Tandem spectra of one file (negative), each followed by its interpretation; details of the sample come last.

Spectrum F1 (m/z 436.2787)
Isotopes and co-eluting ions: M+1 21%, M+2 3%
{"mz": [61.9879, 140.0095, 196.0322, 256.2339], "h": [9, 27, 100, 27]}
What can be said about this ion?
Composition C21H43NO6P-; not identified further. A better scan would help confirm this. RT 1.7 min. Collision energy 30.

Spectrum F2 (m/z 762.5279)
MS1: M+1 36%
{"mz": [688.5253, 726.5514, 762.5325], "h": [19, 38, 100], "annotation": ["C39H75ClNO6- (loss of C2H2O3)", "C41H76NO9- (loss of HCl)", "C41H77ClNO9- precursor"]}
Identity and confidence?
Likely the lipid HexCer 35:2;O3 (C41H77NO9, [M+Cl]-). Another ion of the same compound would help confirm this. Estimated probability 0.84. RT 1.7 min. Collision energy 30.

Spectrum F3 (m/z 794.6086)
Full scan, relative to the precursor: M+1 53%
{"mz": [59.0132, 119.0341, 179.0567, 331.2634, 614.5506, 632.5605, 744.5560, 762.5162, 792.0670, 794.6169], "h": [1, 1, 1, 1, 6, 2, 1, 1, 1, 100], "annotation": ["C2H3O2-", "C4H7O4-", "C6H11O6-", "C22H35O2-", "C40H72NO3-", "C40H74NO4-", "", "", "", "C46H84NO9- precursor"]}
Identity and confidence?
Likely the lipid HexCer 40:3;O3 (C46H85NO9, [M-H]-). A better scan would help confirm this. Estimated probability 0.89. RT 1.7 min. Collision energy 30.

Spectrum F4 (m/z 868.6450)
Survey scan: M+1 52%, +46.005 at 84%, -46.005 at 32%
{"mz": [628.5637, 646.5615, 705.4857, 749.5306, 783.5947, 794.5656, 794.6315, 808.6125, 808.6332, 808.6852, 810.6580], "h": [3, 5, 3, 3, 5, 30, 8, 30, 100, 8, 3], "annotation": ["", "C37H76NO7-", "", "", "C45H83O10- (loss of C4H7NO)", "", "", "", "C47H86NO9- (loss of C2H4O2)", "", ""]}
What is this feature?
Tentative composition C49H90NO11-. Another ion of the same compound would help confirm this. Estimated probability 0.72. RT 1.7 min. Collision energy 30.

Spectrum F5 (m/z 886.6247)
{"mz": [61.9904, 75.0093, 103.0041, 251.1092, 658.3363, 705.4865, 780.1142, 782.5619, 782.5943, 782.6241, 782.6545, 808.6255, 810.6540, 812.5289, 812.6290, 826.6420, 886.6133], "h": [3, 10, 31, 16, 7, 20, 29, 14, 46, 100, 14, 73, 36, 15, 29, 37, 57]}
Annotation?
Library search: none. No formula scored well. Neutral losses: C2H2O3 to 812.6290. Fragments with one fitting formula: 75.0093 C2H3O3-. RT 1.7 min. Collision energy 30.

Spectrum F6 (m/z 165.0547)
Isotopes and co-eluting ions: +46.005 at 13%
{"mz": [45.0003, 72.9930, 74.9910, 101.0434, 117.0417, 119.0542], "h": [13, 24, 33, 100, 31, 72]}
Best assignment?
Composition C9H9O3-; not identified further. Some main peaks are unassigned, so the spectrum may be mixed. RT 1.7 min. Collision energy 30.

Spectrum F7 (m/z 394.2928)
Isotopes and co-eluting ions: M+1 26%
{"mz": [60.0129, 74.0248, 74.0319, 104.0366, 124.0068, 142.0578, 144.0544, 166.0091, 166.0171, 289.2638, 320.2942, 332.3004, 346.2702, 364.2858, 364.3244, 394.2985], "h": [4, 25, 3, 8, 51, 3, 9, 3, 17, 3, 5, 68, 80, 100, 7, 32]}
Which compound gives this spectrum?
Tentative composition C23H40NO4-. A better scan would help confirm this. RT 1.7 min. Collision energy 30.

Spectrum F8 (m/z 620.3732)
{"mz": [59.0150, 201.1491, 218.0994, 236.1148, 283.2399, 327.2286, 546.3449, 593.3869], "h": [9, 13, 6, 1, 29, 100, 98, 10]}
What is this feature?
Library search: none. Tentative formulas, best first: C41H50NO4-, score 0.24. Fragments with one fitting formula: 59.0150 C2H3O2-. RT 1.7 min. Collision energy 30.

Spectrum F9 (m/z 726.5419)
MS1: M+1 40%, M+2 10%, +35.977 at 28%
{"mz": [89.0241, 107.0285, 119.0328, 179.0565, 216.0360, 303.2424, 304.2329, 305.2325, 546.3455, 546.4885, 564.4920, 564.5126, 575.3237, 578.2592, 663.3771, 726.5429], "h": [1, 1, 2, 1, 1, 2, 1, 1, 1, 13, 3, 1, 1, 1, 1, 100], "annotation": ["C3H5O3-", "", "", "C6H11O6-", "C4H10NO9-", "", "", "C16H33O5-", "", "C35H64NO3-", "", "C39H66NO-", "", "", "", "C41H76NO9- precursor"]}
What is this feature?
C41H76NO9-; most likely C41H77NO9 as [M-H]-. No structure assigned. Likely class: Sphingolipids. A better scan would help confirm this. Estimated probability 0.90. RT 1.7 min. Collision energy 30.

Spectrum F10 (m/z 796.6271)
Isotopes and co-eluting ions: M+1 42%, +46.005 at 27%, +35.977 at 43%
{"mz": [616.5655, 634.5558, 634.5832, 782.6038, 782.6335, 796.6328], "h": [5, 1, 1, 2, 1, 100], "annotation": ["C40H74NO3-", "", "C40H76NO4-", "", "", "C46H86NO9- precursor"]}
Which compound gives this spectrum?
C46H86NO9-; most likely C46H87NO9 as [M-H]-. No structure assigned. Estimated probability 0.81. RT 1.7 min. Collision energy 30.

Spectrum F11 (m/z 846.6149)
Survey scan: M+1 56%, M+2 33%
{"mz": [61.9882, 333.1999, 334.2099, 347.2686, 630.5679, 772.5529, 796.6515, 808.5978, 808.6238, 810.6060, 810.6453, 812.5818, 814.5988, 832.5847, 846.6224], "h": [4, 1, 1, 1, 1, 1, 1, 1, 2, 2, 17, 3, 1, 2, 100], "annotation": ["", "C21H30ClO-", "", "", "", "C43H79ClNO8- (loss of C4H10O)", "", "C44H87ClNO9- (loss of C3H2)", "", "C47H85ClNO7- (loss of 2 H2O)", "C47H88NO9- (loss of HCl)", "C46H83ClNO8- (loss of CH6O)", "C46H85ClNO8- (loss of CH4O)", "", "C47H89ClNO9- precursor"]}
What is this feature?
Tentative composition C47H89ClNO9-. Another ion of the same compound would help confirm this. Estimated probability 0.83. RT 1.7 min. Collision energy 30.

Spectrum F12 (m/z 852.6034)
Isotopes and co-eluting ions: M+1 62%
{"mz": [301.2178, 303.2314, 731.5185, 775.5298, 778.5710, 778.6711, 790.5635, 810.6408, 846.6099, 852.6010], "h": [1, 1, 2, 1, 100, 1, 1, 1, 3, 9], "annotation": ["", "", "", "", "C45H81NO7P- (loss of C3H6O2)", "", "", "", "", "C48H87NO9P- precursor"]}
Identity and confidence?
Tentative composition C48H87NO9P-. A better scan would help confirm this. Estimated probability 0.87. RT 1.7 min. Collision energy 30.

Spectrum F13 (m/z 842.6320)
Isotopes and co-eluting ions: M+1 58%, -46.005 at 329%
{"mz": [768.5331, 768.5694, 782.6155, 790.5359, 792.5550, 796.6293, 812.6535], "h": [1, 1, 100, 1, 1, 3, 1], "annotation": ["", "", "C45H84NO9- (loss of C2H4O2)", "", "", "", ""]}
Identity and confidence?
Tentative composition C47H88NO11-. Estimated probability 0.72. RT 1.7 min. Collision energy 30.

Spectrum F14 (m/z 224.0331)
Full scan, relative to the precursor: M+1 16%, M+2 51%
{"mz": [57.0372, 59.0147, 61.9887, 161.0549, 224.0296], "h": [16, 33, 100, 27, 16], "annotation": ["", "C2H3O2-", "", "", ""]}
Which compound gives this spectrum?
Tentative composition C7H11ClNO5-. A better scan would help confirm this. Estimated probability 0.70. RT 1.7 min. Collision energy 30.

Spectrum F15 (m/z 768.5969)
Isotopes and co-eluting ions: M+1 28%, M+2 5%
{"mz": [588.5289, 606.5605, 658.4851, 768.5998], "h": [4, 5, 7, 100], "annotation": ["", "C42H72NO-", "C36H68NO9-", "C44H82NO9- precursor"]}
What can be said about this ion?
Tentative composition C44H82NO9-. Estimated probability 0.67. RT 1.7 min. Collision energy 30.

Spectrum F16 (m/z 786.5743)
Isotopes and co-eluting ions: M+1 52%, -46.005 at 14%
{"mz": [148.0008, 149.0080, 723.4951, 726.5218, 726.5515, 726.5889, 750.5541, 786.5660], "h": [5, 5, 1, 21, 100, 9, 7, 5], "annotation": ["", "C4H5O6-", "", "C40H72NO10- (loss of C3H8O)", "C41H76NO9- (loss of C2H4O2)", "", "C43H76NO9- (loss of 2 H2O)", "C43H80NO11- precursor"]}
Annotation?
Tentative composition C43H80NO11-. A better scan would help confirm this. Estimated probability 0.81. RT 1.7 min. Collision energy 30.

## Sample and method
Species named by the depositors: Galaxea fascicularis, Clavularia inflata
Acquired on: ABI Sciex 6600 TripleTOF
Method: HILIC, negative mode
Treatment: heat stress (33 °C)
Material: whole coral holobiont
Time: 72 h
This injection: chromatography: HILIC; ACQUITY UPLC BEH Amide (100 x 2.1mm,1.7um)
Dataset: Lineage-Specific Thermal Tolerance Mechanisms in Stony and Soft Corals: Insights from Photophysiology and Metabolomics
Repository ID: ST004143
